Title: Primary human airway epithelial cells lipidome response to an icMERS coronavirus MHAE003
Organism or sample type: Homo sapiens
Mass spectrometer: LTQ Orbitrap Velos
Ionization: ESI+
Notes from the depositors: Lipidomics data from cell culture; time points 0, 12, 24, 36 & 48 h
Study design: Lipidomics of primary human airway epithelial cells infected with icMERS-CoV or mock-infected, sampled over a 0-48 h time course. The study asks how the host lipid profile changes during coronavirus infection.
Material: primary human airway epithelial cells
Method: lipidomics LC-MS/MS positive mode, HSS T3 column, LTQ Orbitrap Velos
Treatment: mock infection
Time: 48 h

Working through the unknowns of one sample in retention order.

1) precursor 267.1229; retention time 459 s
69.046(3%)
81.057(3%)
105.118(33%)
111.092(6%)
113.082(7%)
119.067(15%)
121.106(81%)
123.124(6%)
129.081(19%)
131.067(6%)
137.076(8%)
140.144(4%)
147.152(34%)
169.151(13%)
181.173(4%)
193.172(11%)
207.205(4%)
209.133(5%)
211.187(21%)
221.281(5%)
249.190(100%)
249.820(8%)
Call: Ion formula probably C14H19O5+. A better scan would help confirm this. Much of the strong signal is not assigned to this ion.

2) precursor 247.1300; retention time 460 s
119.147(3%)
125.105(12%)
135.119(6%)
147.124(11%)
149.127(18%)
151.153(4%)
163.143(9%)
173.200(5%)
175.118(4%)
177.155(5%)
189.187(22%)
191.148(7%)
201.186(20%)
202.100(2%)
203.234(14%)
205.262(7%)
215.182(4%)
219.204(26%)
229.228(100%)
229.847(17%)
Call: Ion formula C13H20NaO3+; adduct and structure open. This ion alone may not settle the call. Much of the strong signal is not assigned to this ion.

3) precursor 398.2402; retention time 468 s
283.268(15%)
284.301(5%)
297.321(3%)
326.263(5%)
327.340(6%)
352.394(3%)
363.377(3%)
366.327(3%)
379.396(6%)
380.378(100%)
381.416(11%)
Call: Ion formula probably C21H33N3NaO3+. This ion alone may not settle the call.

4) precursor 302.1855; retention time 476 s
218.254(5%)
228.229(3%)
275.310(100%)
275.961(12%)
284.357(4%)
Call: Ion formula C17H24N3O2+; adduct and structure open. A better scan would help confirm this. Much of the strong signal is not assigned to this ion.

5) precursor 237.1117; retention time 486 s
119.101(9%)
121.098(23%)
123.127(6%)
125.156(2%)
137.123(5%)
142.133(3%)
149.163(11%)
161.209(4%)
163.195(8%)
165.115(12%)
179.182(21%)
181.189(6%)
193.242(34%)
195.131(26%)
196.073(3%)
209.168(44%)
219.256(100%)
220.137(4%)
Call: Ion formula C13H17O4+; adduct and structure open. A better scan would help confirm this. Much of the strong signal is not assigned to this ion.

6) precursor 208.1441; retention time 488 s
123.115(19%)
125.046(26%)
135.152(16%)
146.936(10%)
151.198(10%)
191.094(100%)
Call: Ion formula probably C11H18N3O+. A better scan would help confirm this. Much of the strong signal is not assigned to this ion.

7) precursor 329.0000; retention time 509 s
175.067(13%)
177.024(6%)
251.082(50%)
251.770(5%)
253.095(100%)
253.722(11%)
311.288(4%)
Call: Ion formula C10H14KN2O4S2+; adduct and structure open. A better scan would help confirm this. Much of the strong signal is not assigned to this ion.

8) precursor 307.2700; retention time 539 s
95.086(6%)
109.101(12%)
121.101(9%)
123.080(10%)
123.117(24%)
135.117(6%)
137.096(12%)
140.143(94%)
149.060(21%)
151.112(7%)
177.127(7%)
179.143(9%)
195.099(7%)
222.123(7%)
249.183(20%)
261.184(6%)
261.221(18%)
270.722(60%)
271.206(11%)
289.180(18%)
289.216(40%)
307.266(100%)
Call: Small ions: 140.143 C9H18N+, 95.086 C7H11+. Formula: undetermined. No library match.

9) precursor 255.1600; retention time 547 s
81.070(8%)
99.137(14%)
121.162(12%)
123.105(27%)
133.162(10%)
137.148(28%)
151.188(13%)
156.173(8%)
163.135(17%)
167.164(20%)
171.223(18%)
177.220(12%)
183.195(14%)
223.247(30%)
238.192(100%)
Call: Ion formula probably C14H23O4+. A better scan would help confirm this. Much of the strong signal is not assigned to this ion.

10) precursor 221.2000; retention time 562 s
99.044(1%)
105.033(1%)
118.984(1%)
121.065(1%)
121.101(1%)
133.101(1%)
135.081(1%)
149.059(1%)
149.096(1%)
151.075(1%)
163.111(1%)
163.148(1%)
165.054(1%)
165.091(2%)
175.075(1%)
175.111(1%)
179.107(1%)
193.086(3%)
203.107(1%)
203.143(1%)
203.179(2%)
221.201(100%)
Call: Small ions: 163.148 C12H19+, 133.101 C10H13+, 121.101 C9H13+. Formula: undetermined. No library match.

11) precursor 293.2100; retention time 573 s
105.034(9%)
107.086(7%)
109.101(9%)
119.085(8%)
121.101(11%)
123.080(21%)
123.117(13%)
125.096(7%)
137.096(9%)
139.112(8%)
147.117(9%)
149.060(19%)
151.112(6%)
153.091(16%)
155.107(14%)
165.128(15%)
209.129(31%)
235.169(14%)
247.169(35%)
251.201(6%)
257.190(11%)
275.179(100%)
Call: Neutral losses: 2 H2O to 257.190, C2H6O to 247.169. Small ions: 151.112 C10H15O+, 147.117 C11H15+, 123.117 C9H15+, 121.101 C9H13+, 119.085 C9H11+, 109.101 C8H13+, 107.086 C8H11+. Formula: undetermined. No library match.

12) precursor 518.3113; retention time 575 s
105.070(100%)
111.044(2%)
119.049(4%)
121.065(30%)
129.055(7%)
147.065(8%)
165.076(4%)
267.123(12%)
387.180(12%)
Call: Small ions: 105.070 C8H9+. Ranked ion formulas (unconfirmed): C29H44NO7+ (97% of fragment height). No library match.

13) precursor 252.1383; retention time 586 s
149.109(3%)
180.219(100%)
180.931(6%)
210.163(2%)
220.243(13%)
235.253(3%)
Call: Ion formula C17H18NO+; adduct and structure open. A better scan would help confirm this. Much of the strong signal is not assigned to this ion.

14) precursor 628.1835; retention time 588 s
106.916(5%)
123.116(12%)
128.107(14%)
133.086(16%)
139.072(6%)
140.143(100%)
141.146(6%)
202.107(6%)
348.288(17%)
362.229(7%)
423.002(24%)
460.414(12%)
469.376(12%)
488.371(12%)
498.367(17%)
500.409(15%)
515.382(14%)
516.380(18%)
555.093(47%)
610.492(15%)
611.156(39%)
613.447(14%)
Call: Neutral losses: NH3 to 611.156. Small ions: 140.143 C9H18N+. Ranked ion formulas (unconfirmed): C22H34N3O18+ (52% of fragment height). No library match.

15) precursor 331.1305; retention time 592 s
101.060(7%) = C5H9O2+
140.143(1%)
149.060(3%) = C9H9O2+
175.015(62%) = C6H8O4P+
181.026(2%)
227.047(6%) = C10H12O4P+
231.078(19%) = C10H16O4P+
274.219(2%)
275.068(18%) = C11H16O6P+ loss of C4H8
331.130(100%) = C15H24O6P+ precursor
Call: Ion formula probably C15H24O6P+. (p = 0.50).
Structure candidates for C15H23O6P [M+H]+, most likely first: CCCCOP(=O)(OCC1(CO)COC1)Oc1ccccc1 (in silico) (15%); none of these (85%)
